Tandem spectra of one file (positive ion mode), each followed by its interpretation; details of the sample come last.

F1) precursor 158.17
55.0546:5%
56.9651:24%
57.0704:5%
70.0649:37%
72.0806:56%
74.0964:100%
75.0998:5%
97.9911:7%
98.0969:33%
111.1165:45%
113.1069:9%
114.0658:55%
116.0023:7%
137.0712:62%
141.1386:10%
No annotation. Retention time: 21.8 min.

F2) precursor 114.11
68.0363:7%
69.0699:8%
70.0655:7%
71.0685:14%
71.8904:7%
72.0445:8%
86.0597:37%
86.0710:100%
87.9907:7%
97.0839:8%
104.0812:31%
No annotation. Retention time: 22.1 min.

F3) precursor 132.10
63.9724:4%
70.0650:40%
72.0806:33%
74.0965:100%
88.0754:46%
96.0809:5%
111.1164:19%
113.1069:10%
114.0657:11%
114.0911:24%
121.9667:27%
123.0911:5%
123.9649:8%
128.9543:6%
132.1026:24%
Small ions: 114.0911 C6H12NO+, 88.0754 C4H10NO+, 74.0965 C4H12N+, 72.0806 C4H10N+, 70.0650 C4H8N+. Often a marker: 70.0650 (proline immonium); isomers are possible. Retention time: 22.9 min.

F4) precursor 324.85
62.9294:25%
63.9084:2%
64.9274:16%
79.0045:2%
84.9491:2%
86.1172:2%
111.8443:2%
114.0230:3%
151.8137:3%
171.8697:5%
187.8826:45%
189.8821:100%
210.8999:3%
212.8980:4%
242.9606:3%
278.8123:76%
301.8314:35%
Reads as inorganic or metal-containing ion. Retention time: 23.2 min.

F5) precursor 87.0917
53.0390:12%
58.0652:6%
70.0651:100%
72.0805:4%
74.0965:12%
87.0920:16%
Small ions: 70.0651 C4H8N+, 58.0652 C3H8N+. Often a marker: 70.0651 (proline immonium); isomers are possible. Retention time: 23.3 min.

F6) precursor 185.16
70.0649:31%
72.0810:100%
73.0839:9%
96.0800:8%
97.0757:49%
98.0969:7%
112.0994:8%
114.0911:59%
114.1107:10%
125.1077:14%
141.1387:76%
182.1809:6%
Unassigned. Retention time: 23.7 min.

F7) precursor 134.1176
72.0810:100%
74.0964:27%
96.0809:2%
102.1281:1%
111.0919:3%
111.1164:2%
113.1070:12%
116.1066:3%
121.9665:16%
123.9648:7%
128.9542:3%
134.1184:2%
Small ions: 74.0964 C4H12N+, 72.0810 C4H10N+. Retention time: 23.8 min.

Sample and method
Sample origin: Homo sapiens
MS platform: Q Exactive
Study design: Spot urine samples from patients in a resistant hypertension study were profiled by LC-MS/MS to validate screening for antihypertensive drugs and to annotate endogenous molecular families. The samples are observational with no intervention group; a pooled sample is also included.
Sample metadata: clinical group: resistant hypertension patients; extract: chloroform/methanol/water (1:3:1); material: urine; method: pHILIC, Q Exactive, positive mode MS/MS; smoking: NonSmoker
Title: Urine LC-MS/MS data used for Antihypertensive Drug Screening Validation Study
